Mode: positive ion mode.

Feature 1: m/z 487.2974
319.110[18][C17H20O4P+] 375.173[100][C21H28O4P+] 431.235[14][C25H36O4P+]
-> [M+H]+ of C29H43O4P; best candidate, uncertain: CC(C)(C)c1cc2c(c(C(C)(C)C)c1)OP(=O)(O)Oc1c(cc(C(C)(C)C)cc1C(C)(C)C)C2. RT 27.1 min.
Chance of each structure for C29H43O4P [M+H]+: CC(C)(C)c1cc2c(c(C(C)(C)C)c1)OP(=O)(O)Oc1c(cc(C(C)(C)C)cc1C(C)(C)C)C2: 54%; CC(C)(C)c1ccc2c(C(C)(C)C)c1Cc1c(C(C)(C)C)ccc(c1C(C)(C)C)OP(=O)(O)O2: 4%; COP1(=O)Oc2c(cc(C(C)(C)C)cc2C(C)(C)C)-c2cc(C(C)(C)C)cc(C(C)(C)C)c2O1: 4%; CC(C)(C)c1cc2c(c(C(C)(C)C)c1)Cc1c(cc(C(C)(C)C)cc1C(C)(C)C)OP(=O)(O)O2: 4%; not listed: 34%

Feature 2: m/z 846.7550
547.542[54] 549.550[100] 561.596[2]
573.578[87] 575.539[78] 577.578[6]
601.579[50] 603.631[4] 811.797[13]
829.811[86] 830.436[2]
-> The ion is C53H100NO6+. A better scan would help confirm this. RT 27.1 min.

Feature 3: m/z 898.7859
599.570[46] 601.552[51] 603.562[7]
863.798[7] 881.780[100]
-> The ion is C57H104NO6+. A better scan would help confirm this. RT 27.2 min.

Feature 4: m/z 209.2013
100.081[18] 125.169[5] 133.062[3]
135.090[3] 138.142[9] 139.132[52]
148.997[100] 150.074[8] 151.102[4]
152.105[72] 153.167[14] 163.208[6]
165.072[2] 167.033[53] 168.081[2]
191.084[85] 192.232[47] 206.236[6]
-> Best ion formula, uncertain: C13H25N2+. A better scan would help confirm this. RT 27.2 min.

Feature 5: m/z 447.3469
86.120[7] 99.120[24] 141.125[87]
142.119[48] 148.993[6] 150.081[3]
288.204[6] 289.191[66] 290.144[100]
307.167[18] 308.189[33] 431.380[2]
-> Best ion formula, uncertain: C28H47O4+. A better scan would help confirm this. Much of the strong signal is not assigned to this ion. RT 27.3 min.

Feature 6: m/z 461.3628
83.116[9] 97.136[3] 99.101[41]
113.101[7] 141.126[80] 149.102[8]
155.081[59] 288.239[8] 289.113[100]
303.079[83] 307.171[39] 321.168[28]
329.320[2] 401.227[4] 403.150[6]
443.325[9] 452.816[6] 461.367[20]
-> Best ion formula, uncertain: C29H49O4+. This ion alone may not settle the call. Much of the strong signal is not assigned to this ion. RT 27.4 min.

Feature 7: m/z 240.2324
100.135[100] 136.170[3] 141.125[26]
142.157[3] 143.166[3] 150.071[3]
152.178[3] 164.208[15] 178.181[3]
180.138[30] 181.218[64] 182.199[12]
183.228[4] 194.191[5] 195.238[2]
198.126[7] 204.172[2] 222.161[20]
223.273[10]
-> Best ion formula, uncertain: C15H30NO+. A better scan would help confirm this. RT 27.5 min.

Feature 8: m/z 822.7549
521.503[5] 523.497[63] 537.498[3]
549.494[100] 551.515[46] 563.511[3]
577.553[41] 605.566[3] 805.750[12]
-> The ion is C51H100NO6+. A better scan would help confirm this. RT 27.6 min.

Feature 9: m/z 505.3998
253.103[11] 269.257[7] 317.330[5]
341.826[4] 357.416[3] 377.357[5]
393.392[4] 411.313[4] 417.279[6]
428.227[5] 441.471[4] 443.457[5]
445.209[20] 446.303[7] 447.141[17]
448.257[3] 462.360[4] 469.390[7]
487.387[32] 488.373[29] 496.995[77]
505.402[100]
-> Best ion formula, uncertain: C30H53N2O4+. RT 27.6 min.

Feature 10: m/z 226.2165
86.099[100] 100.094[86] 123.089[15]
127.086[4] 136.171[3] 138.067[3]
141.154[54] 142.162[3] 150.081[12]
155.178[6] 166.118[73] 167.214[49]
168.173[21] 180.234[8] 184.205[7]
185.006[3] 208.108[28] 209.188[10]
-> Best ion formula, uncertain: C14H28NO+. A better scan would help confirm this. Much of the strong signal is not assigned to this ion. RT 27.7 min.

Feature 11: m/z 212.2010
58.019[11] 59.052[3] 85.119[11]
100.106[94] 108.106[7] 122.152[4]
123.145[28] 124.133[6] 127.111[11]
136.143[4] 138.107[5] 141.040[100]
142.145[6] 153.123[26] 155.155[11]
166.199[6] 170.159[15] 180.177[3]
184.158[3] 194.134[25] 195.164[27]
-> Best ion formula, uncertain: C13H26NO+. Much of the strong signal is not assigned to this ion. RT 27.9 min.

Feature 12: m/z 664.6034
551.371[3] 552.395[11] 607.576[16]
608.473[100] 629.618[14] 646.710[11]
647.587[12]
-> Best ion formula, uncertain: C45H78NO2+. Much of the strong signal is not assigned to this ion. RT 27.9 min.

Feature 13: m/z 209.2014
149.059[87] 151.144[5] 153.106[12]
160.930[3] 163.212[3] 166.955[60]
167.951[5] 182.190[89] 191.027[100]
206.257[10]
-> The ion is C13H25N2+. A better scan would help confirm this. RT 28.0 min.

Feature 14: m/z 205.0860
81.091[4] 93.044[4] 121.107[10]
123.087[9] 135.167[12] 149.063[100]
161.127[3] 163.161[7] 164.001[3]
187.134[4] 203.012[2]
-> The ion is C12H13O3+. A better scan would help confirm this. Much of the strong signal is not assigned to this ion. RT 28.0 min.

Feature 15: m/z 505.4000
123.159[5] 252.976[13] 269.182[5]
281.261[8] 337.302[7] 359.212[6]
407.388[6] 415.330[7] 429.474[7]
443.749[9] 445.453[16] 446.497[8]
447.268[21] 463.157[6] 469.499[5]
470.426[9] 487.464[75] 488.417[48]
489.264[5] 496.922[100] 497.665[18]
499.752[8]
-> Best ion formula, uncertain: C30H53N2O4+. A better scan would help confirm this. RT 28.1 min.

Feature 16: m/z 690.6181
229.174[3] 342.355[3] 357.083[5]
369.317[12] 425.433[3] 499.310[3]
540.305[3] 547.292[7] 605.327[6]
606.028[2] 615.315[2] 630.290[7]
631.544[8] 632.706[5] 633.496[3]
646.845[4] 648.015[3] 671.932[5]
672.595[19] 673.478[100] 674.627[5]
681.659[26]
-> Best ion formula, uncertain: C47H80NO2+. A better scan would help confirm this. RT 28.2 min.

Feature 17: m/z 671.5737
109.101[2] 135.117[3] 147.117[5][C11H15+]
149.133[3] 161.133[6][C12H17+] 175.149[3]
243.211[2] 303.230[100][C18H32NaO2+] 304.234[16]
369.352[15][C27H45+] 370.356[4] 671.575[81][precursor]
-> A weak lead: CE 18:2, C45H76O2, [M+Na]+. RT 28.3 min.

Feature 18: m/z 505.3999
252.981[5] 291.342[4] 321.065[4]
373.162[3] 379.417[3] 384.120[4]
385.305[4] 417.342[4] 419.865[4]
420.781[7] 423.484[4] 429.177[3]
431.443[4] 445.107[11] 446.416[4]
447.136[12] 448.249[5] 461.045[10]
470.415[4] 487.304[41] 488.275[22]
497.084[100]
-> Best ion formula, uncertain: C30H53N2O4+. A better scan would help confirm this. RT 28.5 min.

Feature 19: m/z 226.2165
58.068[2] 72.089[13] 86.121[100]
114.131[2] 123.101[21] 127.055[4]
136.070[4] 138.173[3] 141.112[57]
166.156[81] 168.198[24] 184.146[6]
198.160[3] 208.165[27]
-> Best ion formula, uncertain: C14H28NO+. A better scan would help confirm this. Much of the strong signal is not assigned to this ion. RT 28.5 min.

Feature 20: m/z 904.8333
577.562[4] 603.658[64] 605.576[100]
607.591[6] 631.606[5] 887.811[16][C57H107O6+]
-> Best ion formula, uncertain: C57H110NO6+. A better scan would help confirm this. RT 28.5 min.

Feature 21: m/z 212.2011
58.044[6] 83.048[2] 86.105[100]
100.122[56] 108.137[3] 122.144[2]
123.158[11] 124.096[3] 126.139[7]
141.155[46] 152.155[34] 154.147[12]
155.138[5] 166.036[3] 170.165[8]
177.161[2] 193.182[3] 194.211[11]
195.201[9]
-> Best ion formula, uncertain: C13H26NO+. A better scan would help confirm this. Much of the strong signal is not assigned to this ion. RT 28.7 min.

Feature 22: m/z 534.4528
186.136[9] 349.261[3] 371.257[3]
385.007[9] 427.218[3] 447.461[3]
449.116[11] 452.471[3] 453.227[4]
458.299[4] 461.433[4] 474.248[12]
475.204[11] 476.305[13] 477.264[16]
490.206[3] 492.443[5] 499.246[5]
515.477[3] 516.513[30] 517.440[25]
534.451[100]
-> Best ion formula, uncertain: C33H60NO4+. A better scan would help confirm this. RT 28.7 min.

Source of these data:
MS platform: LTQ Velos ETD
Study design: Cerebrospinal fluid from patients with undiagnosed diseases, their relatives and a reference population of people with no known metabolic disease was analysed by lipidomics and metabolomics. Each patient is compared against the reference population to find outlying metabolites and lipids.
Method: LC-MS/MS lipidomics, positive mode
Run type: pooled QC
Data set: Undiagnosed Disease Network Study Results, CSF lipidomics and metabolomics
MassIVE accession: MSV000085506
